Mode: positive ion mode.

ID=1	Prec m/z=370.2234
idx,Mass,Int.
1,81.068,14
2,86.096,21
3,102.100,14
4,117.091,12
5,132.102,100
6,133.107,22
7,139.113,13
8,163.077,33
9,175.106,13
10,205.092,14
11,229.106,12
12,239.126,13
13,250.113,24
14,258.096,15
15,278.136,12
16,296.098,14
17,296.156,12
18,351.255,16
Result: Tentative composition C19H32NO6+. Some main peaks are unassigned, so the spectrum may be mixed. Observed at 248 s.

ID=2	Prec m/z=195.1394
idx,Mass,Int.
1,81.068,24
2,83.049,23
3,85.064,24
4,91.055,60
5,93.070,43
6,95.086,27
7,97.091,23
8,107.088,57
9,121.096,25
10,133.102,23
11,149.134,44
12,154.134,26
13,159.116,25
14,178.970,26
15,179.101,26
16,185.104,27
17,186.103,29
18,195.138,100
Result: Ion formula C12H19O2+; adduct and structure open. A better scan would help confirm this. Observed at 253 s.

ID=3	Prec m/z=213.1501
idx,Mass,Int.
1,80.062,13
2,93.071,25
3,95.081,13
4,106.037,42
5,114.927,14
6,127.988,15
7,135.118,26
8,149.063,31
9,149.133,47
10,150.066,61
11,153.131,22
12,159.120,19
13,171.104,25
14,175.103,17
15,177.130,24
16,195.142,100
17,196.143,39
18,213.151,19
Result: Ion formula C12H21O3+; adduct and structure open. A better scan would help confirm this. Some main peaks are unassigned, so the spectrum may be mixed. Observed at 254 s.

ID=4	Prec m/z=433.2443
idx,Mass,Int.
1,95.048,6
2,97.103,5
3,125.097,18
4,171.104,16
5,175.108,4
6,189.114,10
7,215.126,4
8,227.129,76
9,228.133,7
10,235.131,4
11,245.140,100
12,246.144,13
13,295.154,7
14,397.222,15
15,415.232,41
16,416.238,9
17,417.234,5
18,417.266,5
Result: Tentative composition C21H37O9+. This ion alone may not settle the call. Observed at 260 s.

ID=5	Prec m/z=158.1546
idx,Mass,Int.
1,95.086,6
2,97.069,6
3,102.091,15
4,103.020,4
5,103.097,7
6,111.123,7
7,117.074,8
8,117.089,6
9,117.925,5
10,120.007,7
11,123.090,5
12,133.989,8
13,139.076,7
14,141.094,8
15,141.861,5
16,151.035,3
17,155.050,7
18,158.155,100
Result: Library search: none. No formula scored well. Mass differences fit C4H8 to 102.091. Observed at 261 s.

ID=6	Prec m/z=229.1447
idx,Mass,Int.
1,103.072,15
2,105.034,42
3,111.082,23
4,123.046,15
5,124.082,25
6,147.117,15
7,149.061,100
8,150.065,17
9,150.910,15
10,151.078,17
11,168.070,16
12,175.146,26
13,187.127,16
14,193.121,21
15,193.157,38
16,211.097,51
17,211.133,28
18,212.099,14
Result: Tentative composition C12H21O4+. This ion alone may not settle the call. Some main peaks are unassigned, so the spectrum may be mixed. Observed at 268 s.

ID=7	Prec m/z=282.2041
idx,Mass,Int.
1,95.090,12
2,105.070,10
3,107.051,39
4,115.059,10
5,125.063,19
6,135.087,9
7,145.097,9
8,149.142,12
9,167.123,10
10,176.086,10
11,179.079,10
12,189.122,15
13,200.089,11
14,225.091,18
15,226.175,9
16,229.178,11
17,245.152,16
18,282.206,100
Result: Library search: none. No formula scored well. Observed at 271 s.

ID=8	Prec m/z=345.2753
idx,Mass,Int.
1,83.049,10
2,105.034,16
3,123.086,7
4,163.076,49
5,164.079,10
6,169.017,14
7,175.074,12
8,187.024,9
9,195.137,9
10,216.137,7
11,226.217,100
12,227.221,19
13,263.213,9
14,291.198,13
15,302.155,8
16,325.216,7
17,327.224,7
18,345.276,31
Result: Tentative composition C18H37N2O4+. Observed at 276 s.

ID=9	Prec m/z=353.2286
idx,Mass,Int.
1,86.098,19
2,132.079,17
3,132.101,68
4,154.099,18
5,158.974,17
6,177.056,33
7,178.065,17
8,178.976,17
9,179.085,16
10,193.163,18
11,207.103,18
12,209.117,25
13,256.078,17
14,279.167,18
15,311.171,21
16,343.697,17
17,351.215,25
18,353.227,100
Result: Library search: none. No formula scored well. Fragments with one fitting formula: 132.079 C9H10N+. Observed at 278 s.

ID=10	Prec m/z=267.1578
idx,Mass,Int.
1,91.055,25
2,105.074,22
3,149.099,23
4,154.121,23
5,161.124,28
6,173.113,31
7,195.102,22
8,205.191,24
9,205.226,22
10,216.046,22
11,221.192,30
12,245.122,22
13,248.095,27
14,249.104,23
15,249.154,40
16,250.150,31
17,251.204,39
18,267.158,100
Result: Tentative composition C15H23O4+. A better scan would help confirm this. Some main peaks are unassigned, so the spectrum may be mixed. Observed at 299 s.

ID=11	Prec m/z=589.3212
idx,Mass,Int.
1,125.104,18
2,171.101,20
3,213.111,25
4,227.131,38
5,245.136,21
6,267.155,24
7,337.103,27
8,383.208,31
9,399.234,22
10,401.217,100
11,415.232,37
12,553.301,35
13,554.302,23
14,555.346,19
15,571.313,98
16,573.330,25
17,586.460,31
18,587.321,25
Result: Tentative composition C29H49O12+. A better scan would help confirm this. Observed at 306 s.

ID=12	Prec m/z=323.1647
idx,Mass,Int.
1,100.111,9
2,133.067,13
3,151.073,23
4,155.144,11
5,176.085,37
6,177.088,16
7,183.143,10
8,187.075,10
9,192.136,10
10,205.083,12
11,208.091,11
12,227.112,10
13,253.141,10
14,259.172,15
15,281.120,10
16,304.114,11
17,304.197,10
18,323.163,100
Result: Tentative composition C21H23O3+. A better scan would help confirm this. Some main peaks are unassigned, so the spectrum may be mixed. Observed at 317 s.

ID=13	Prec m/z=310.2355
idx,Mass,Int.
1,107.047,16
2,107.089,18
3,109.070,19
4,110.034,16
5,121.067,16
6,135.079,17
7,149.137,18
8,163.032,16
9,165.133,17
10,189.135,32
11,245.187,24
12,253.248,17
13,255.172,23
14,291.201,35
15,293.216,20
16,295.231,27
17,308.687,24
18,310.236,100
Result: Tentative composition C16H33NNaO3+. This ion alone may not settle the call. Some main peaks are unassigned, so the spectrum may be mixed. Observed at 318 s.

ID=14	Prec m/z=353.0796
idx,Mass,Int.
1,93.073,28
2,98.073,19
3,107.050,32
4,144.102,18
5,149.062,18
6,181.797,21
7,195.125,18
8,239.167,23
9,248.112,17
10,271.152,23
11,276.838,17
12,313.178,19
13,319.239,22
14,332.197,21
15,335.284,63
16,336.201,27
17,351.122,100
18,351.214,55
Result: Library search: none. No formula scored well. Fragments with one fitting formula: 144.102 C7H14NO2+, 107.050 C7H7O+. Observed at 344 s.

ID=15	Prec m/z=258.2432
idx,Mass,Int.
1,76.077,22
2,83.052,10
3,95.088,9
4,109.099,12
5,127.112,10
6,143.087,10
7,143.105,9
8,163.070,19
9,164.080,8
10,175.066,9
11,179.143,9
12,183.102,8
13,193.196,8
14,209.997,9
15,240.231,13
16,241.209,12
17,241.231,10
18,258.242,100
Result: Tentative composition C15H32NO2+. Observed at 345 s.

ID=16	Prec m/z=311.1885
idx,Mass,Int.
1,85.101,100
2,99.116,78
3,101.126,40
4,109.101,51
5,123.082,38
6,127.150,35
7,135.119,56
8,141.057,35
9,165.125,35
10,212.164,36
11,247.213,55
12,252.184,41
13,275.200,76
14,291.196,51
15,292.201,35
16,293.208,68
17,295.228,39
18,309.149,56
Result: Tentatively C12-ae1s (tentative), CCCCCCCCCCCCOCCOS(=O)(=O)O or a related isomer (C14H30O5S, [M+H]+). Some main peaks are unassigned, so the spectrum may be mixed. Observed at 352 s.

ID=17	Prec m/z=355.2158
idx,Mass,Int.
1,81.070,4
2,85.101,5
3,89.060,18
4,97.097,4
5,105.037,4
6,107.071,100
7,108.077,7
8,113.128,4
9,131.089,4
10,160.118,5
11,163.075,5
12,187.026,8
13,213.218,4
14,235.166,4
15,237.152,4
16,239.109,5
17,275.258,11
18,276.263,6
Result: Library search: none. No formula scored well. Mass differences fit SO3 to 275.258. Fragments with one fitting formula: 89.060 C4H9O2+. Often a marker: 89.060 (polyethylene glycol unit); isomers are possible. Observed at 362 s.

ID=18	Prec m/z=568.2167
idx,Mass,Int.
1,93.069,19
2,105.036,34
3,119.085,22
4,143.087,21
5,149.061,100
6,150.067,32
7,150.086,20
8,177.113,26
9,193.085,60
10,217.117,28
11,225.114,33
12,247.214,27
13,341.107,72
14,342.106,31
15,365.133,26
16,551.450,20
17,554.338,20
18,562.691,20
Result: Tentative composition C30H34NO10+. A better scan would help confirm this. Observed at 363 s.

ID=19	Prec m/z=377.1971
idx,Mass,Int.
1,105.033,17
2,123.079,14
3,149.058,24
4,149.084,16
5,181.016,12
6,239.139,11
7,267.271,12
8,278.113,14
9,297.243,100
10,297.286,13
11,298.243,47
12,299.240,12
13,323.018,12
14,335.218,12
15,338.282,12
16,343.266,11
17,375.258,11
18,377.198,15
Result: Tentative composition C16H34NaO6S+. This ion alone may not settle the call. Observed at 363 s.

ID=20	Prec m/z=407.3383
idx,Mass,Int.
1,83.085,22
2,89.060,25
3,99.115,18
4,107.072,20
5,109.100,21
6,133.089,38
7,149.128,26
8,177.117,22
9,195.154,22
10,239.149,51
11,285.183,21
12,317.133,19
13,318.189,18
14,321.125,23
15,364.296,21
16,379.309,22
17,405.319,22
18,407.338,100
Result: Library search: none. No formula scored well. Fragments with one fitting formula: 89.060 C4H9O2+, 83.085 C6H11+. Often a marker: 89.060 (polyethylene glycol unit); isomers are possible. Observed at 375 s.

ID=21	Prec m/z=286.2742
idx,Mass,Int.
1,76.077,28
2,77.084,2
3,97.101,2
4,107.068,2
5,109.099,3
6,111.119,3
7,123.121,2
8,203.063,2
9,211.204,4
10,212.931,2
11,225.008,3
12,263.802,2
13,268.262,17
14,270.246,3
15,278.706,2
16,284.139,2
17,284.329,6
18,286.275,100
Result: Ion C17H36NO2+, likely [M+H]+ of C17H35NO2; structure open. Observed at 378 s.

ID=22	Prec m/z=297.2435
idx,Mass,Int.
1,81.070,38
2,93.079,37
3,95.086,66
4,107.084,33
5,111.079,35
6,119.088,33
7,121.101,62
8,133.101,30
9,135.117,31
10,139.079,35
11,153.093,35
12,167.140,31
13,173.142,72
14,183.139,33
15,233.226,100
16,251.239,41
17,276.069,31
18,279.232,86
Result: Ion formula C18H33O3+; adduct and structure open. Observed at 391 s.

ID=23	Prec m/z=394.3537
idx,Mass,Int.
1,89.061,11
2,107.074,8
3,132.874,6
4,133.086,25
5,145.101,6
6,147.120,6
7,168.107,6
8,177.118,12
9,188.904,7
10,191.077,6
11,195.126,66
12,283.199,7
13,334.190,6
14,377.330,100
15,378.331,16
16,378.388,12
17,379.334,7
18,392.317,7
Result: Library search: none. No formula scored well. Fragments with one fitting formula: 145.101 C11H13+, 133.086 C6H13O3+. Often a marker: 133.086 (polyethylene glycol unit); isomers are possible. Observed at 414 s.

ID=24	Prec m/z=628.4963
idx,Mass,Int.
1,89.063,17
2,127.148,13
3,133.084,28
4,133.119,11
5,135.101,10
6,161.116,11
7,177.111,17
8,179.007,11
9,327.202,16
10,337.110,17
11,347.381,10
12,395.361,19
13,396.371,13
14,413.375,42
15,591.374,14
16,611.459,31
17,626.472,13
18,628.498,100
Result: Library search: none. No formula scored well. Fragments with one fitting formula: 135.101 C6H15O3+, 127.148 C9H19+. Observed at 416 s.

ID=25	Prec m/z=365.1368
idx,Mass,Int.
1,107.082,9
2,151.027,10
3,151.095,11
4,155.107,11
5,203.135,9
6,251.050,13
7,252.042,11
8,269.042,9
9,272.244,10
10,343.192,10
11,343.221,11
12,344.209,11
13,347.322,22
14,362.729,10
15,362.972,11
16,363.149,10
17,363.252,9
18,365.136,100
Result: Ion formula C20H22NaO5+; adduct and structure open. This ion alone may not settle the call. Observed at 418 s.

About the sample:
Organism: Homo sapiens
MS platform: maXis
Preparation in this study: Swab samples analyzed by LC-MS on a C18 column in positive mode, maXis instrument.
Run details: material: skin swab, hand; method: C18 column, positive mode, maXis
Title: Surferbiome London
